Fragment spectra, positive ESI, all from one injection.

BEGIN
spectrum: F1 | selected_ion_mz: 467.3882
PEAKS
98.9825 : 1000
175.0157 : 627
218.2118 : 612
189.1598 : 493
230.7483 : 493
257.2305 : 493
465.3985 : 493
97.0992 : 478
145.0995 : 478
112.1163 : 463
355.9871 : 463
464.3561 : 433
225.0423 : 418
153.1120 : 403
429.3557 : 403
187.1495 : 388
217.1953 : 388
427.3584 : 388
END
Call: Best ion formula, uncertain: C32H51O2+. A better scan would help confirm this. It comes off at 8.9 min.

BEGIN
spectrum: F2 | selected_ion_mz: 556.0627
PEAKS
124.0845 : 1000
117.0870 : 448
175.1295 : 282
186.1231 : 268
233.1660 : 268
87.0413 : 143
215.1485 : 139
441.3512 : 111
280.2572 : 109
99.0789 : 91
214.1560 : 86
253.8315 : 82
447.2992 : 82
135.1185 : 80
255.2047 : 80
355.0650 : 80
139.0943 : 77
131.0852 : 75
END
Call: Low-mass fragments fit 131.0852 C10H11+. It comes off at 8.9 min.

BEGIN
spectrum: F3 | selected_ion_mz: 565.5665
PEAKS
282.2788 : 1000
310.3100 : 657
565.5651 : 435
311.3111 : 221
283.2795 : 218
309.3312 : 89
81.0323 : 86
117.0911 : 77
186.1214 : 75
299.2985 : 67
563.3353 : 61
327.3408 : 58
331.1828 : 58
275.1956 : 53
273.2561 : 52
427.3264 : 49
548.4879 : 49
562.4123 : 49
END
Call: [M+H]+ of C36H72N2O2; probably N-[2-(hexadecanoylamino)ethyl]octadecanamide, CCCCCCCCCCCCCCCCCC(=O)NCCNC(=O)CCCCCCCCCCCCCCC or a near isomer. A better scan would help confirm this. It comes off at 8.9 min.
Structure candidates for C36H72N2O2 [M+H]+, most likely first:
  0.74 N-[2-(hexadecanoylamino)ethyl]octadecanamide, CCCCCCCCCCCCCCCCCC(=O)NCCNC(=O)CCCCCCCCCCCCCCC
  0.26 not listed
Assigned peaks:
  m/z 81.0323 C5H5O+
  m/z 117.0911 C6H13O2+
  m/z 273.2561 C20H33+
  m/z 282.2788 C18H36NO+
  m/z 310.3100 C20H40NO+
  m/z 565.5651 C36H73N2O2+ precursor

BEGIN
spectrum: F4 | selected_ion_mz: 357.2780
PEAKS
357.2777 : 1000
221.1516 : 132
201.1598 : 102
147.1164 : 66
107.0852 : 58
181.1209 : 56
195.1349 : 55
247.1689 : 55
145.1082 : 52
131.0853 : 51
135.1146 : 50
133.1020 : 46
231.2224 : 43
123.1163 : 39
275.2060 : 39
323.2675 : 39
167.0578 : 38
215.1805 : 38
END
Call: Composition C24H37O2+; not identified further. It comes off at 9.0 min.

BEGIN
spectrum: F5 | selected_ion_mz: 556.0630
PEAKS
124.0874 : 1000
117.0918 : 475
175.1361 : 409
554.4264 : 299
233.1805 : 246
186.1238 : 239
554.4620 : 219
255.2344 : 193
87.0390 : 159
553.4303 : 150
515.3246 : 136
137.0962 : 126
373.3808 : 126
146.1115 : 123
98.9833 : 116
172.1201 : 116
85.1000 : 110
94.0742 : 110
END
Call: Low-mass fragments fit 137.0962 C9H13O+, 85.1000 C6H13+. It comes off at 9.0 min.

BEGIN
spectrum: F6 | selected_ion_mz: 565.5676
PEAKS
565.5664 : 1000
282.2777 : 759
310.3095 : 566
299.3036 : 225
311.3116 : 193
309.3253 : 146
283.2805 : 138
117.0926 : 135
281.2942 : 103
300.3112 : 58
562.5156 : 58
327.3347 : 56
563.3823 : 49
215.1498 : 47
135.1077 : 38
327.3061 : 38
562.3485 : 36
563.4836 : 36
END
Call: [M+H]+ of C36H72N2O2; probably N-[2-(hexadecanoylamino)ethyl]octadecanamide, CCCCCCCCCCCCCCCCCC(=O)NCCNC(=O)CCCCCCCCCCCCCCC or a near isomer. It comes off at 9.0 min.
Structure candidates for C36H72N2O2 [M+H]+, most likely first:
  0.71 N-[2-(hexadecanoylamino)ethyl]octadecanamide, CCCCCCCCCCCCCCCCCC(=O)NCCNC(=O)CCCCCCCCCCCCCCC
  0.29 not listed
Assigned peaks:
  m/z 281.2942 C18H37N2+
  m/z 282.2777 C18H36NO+
  m/z 299.3036 C18H39N2O+
  m/z 309.3253 C20H41N2+
  m/z 310.3095 C20H40NO+
  m/z 327.3347 C20H43N2O+
  m/z 565.5664 C36H73N2O2+ precursor

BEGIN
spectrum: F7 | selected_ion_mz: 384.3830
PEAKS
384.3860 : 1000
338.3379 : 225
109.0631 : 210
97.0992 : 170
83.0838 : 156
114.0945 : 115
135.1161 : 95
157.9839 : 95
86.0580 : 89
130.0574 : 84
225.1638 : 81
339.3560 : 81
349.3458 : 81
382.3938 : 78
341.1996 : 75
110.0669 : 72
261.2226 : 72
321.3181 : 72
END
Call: Mass differences fit H2O + NH3 to 349.3458. Low-mass fragments fit 135.1161 C10H15+. It comes off at 9.0 min.

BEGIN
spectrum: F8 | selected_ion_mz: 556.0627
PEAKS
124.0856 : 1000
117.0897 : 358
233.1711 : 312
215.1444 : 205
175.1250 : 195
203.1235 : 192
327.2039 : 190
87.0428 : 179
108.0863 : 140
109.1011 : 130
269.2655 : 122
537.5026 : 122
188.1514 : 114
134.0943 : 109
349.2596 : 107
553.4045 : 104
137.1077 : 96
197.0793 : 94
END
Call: Low-mass fragments fit 124.0856 C6H10N3+, 109.1011 C8H13+, 87.0428 C4H7O2+. It comes off at 9.0 min.

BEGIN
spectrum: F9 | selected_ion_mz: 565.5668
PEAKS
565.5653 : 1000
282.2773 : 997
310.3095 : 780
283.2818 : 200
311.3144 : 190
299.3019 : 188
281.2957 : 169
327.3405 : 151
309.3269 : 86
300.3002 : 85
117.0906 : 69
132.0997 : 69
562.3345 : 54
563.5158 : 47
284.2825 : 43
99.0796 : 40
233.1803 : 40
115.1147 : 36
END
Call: [M+H]+ of C36H72N2O2; probably N-[2-(hexadecanoylamino)ethyl]octadecanamide, CCCCCCCCCCCCCCCCCC(=O)NCCNC(=O)CCCCCCCCCCCCCCC or a near isomer. It comes off at 9.0 min.
Structure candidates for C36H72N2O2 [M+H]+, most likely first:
  0.71 N-[2-(hexadecanoylamino)ethyl]octadecanamide, CCCCCCCCCCCCCCCCCC(=O)NCCNC(=O)CCCCCCCCCCCCCCC
  0.29 not listed
Assigned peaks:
  m/z 117.0906 C6H13O2+
  m/z 282.2773 C18H36NO+
  m/z 299.3019 C18H39N2O+
  m/z 310.3095 C20H40NO+
  m/z 565.5653 C36H73N2O2+ precursor

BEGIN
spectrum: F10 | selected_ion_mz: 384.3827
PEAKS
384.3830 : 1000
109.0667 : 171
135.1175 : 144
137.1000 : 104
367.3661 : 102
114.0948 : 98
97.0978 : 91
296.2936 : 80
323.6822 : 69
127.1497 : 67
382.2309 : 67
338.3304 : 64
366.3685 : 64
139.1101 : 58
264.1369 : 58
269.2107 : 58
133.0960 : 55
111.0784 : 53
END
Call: Best ion formula, uncertain: C24H50NO2+. It comes off at 9.0 min.

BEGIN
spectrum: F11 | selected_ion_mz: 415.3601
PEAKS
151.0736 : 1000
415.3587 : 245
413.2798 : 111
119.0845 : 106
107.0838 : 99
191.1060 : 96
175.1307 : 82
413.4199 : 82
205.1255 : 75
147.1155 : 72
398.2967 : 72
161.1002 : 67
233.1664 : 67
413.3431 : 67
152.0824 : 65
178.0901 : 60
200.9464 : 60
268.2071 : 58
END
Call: Low-mass fragments fit 147.1155 C11H15+, 119.0845 C9H11+. It comes off at 9.0 min.

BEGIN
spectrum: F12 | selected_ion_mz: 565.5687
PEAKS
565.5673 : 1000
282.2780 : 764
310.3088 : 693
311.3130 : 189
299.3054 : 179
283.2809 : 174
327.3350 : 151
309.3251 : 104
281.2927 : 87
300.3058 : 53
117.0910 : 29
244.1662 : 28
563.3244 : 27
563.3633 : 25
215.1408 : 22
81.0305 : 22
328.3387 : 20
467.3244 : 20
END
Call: [M+H]+ of C36H72N2O2; probably N-[2-(hexadecanoylamino)ethyl]octadecanamide, CCCCCCCCCCCCCCCCCC(=O)NCCNC(=O)CCCCCCCCCCCCCCC or a near isomer. It comes off at 9.0 min.
Structure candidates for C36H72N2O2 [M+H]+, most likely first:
  0.72 N-[2-(hexadecanoylamino)ethyl]octadecanamide, CCCCCCCCCCCCCCCCCC(=O)NCCNC(=O)CCCCCCCCCCCCCCC
  0.28 not listed
Assigned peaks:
  m/z 281.2927 C18H37N2+
  m/z 282.2780 C18H36NO+
  m/z 299.3054 C18H39N2O+
  m/z 309.3251 C20H41N2+
  m/z 310.3088 C20H40NO+
  m/z 327.3350 C20H43N2O+
  m/z 565.5673 C36H73N2O2+ precursor

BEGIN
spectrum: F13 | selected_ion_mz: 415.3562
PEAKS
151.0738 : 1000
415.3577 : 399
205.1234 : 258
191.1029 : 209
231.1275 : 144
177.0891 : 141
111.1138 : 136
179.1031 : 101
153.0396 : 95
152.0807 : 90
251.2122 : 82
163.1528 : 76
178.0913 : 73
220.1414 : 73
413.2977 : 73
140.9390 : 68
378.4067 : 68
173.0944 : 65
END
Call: Best ion formula, uncertain: C28H47O2+. It comes off at 9.0 min.
Structure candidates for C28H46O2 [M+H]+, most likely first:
  0.13 CC(C)=CCCC(C)CCCC(C)CCCC1(C)CCc2cc(O)c(C)c(C)c2O1
  0.08 CC(=CCCC(C)CCCC1(C)CCc2cc(O)c(C)c(C)c2O1)CCCC(C)C
  0.08 CC(C)=CCCC(C)CCCC(C)CCCC1(C)CCc2c(C)c(O)cc(C)c2O1
  0.08 CC(=CCCC(C)CCCC1(C)CCc2c(C)c(O)cc(C)c2O1)CCCC(C)C
  0.06 dehydro-gamma-tocopherol, Cc1c(O)cc2c(c1C)OC(C)(CCCC(C)CCCC(C)CCCC(C)C)C=C2
  0.57 not listed
Assigned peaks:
  m/z 151.0738 C9H11O2+
  m/z 173.0944 C12H13O+
  m/z 177.0891 C11H13O2+
  m/z 415.3577 C28H47O2+ precursor

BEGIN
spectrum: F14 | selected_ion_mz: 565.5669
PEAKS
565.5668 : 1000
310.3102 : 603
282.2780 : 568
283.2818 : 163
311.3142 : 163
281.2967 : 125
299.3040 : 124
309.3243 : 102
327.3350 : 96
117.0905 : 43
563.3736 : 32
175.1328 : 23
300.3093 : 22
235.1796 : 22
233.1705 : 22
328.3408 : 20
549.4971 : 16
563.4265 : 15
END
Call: [M+H]+ of C36H72N2O2; probably N-[2-(hexadecanoylamino)ethyl]octadecanamide, CCCCCCCCCCCCCCCCCC(=O)NCCNC(=O)CCCCCCCCCCCCCCC or a near isomer. It comes off at 9.0 min.
Structure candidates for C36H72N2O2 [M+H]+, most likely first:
  0.72 N-[2-(hexadecanoylamino)ethyl]octadecanamide, CCCCCCCCCCCCCCCCCC(=O)NCCNC(=O)CCCCCCCCCCCCCCC
  0.28 not listed
Assigned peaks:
  m/z 117.0905 C6H13O2+
  m/z 282.2780 C18H36NO+
  m/z 299.3040 C18H39N2O+
  m/z 309.3243 C20H41N2+
  m/z 310.3102 C20H40NO+
  m/z 327.3350 C20H43N2O+
  m/z 565.5668 C36H73N2O2+ precursor

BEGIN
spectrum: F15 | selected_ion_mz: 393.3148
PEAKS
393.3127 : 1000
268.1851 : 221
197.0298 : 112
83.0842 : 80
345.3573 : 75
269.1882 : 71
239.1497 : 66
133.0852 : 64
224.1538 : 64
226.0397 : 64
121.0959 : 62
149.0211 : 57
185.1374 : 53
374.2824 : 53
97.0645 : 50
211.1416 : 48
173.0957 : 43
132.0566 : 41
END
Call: Best ion formula, uncertain: C28H41O+. A better scan would help confirm this. It comes off at 9.0 min.

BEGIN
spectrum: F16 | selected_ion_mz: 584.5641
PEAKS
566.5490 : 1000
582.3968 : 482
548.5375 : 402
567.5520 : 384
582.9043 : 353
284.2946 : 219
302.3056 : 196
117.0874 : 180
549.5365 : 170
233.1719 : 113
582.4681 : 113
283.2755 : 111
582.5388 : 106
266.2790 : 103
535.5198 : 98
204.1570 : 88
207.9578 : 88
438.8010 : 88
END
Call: Unknown. It comes off at 9.0 min.

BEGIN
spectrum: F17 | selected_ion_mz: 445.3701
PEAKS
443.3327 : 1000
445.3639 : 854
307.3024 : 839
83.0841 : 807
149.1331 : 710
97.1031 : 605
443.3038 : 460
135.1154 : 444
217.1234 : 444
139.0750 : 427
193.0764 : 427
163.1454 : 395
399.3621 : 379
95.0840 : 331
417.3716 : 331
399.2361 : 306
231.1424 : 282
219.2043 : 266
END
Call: Mass differences fit CH2O2 to 399.3621. Low-mass fragments fit 135.1154 C10H15+, 83.0841 C6H11+. It comes off at 9.0 min.

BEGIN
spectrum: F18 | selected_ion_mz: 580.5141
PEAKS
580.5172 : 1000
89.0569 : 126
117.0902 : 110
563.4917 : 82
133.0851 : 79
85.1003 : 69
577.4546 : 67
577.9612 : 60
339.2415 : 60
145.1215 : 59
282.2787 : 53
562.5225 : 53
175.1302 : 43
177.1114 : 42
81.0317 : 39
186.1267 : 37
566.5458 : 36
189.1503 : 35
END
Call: Low-mass fragments fit 85.1003 C6H13+. It comes off at 9.1 min.

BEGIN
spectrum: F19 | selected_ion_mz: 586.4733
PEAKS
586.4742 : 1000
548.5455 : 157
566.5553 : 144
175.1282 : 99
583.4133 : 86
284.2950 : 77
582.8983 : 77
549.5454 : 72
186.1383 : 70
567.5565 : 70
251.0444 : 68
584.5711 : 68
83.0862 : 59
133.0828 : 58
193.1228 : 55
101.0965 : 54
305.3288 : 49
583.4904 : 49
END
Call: Low-mass fragments fit 101.0965 C6H13O+. It comes off at 9.1 min.

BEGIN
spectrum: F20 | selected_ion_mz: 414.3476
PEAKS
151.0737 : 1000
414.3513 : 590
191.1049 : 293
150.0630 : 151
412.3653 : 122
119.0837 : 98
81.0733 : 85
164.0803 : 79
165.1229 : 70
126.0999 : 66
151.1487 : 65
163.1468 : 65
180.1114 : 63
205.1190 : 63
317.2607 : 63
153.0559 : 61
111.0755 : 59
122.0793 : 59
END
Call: Low-mass fragments fit 163.1468 C12H19+, 122.0793 C4H12NO3+. Formula candidates: C24H49NO2P+ (41% of fragment height). It comes off at 9.1 min.

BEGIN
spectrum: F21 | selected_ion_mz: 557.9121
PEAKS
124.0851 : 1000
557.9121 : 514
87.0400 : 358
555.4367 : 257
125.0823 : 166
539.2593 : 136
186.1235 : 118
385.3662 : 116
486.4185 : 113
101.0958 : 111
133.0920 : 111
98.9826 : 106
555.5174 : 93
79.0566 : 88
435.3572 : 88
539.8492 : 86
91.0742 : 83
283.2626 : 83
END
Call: Low-mass fragments fit 101.0958 C6H13O+, 91.0742 C4H11O2+. It comes off at 9.1 min.

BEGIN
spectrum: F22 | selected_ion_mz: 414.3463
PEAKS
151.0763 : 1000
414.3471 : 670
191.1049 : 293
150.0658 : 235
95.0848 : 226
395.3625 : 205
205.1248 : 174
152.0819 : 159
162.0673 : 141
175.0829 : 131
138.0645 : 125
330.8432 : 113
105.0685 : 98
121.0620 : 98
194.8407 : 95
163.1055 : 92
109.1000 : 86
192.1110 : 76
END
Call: Low-mass fragments fit 109.1000 C8H13+, 105.0685 C8H9+, 95.0848 C7H11+. It comes off at 9.1 min.

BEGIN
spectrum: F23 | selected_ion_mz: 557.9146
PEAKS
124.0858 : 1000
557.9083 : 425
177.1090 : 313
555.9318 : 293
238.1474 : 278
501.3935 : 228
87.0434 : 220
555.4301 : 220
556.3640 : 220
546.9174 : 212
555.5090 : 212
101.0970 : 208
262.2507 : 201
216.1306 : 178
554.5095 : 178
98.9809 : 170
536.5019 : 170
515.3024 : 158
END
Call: Low-mass fragments fit 87.0434 C4H7O2+. It comes off at 9.1 min.

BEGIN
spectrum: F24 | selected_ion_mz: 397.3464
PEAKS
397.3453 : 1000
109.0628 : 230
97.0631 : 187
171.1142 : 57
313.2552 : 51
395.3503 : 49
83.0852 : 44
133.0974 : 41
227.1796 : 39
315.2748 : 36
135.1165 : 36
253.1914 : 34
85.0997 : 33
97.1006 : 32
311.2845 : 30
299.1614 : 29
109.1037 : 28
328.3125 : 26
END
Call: Composition C28H45O+; not identified further. A better scan would help confirm this. It comes off at 9.1 min.

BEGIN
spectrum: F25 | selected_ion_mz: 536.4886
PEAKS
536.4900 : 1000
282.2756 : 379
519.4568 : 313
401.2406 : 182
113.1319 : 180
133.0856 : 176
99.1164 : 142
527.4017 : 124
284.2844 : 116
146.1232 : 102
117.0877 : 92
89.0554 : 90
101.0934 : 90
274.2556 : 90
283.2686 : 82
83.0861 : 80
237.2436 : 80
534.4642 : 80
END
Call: Low-mass fragments fit 133.0856 C6H13O3+, 113.1319 C8H17+, 99.1164 C7H15+. Often a marker: 133.0856 (polyethylene glycol unit); isomers are possible. It comes off at 9.1 min.

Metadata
Organism or sample type: Homo sapiens
MS platform: maXis
Study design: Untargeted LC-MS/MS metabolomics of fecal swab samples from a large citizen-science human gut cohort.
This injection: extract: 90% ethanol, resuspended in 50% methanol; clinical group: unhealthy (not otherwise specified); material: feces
Project: AmericanGut3K dataset
Repository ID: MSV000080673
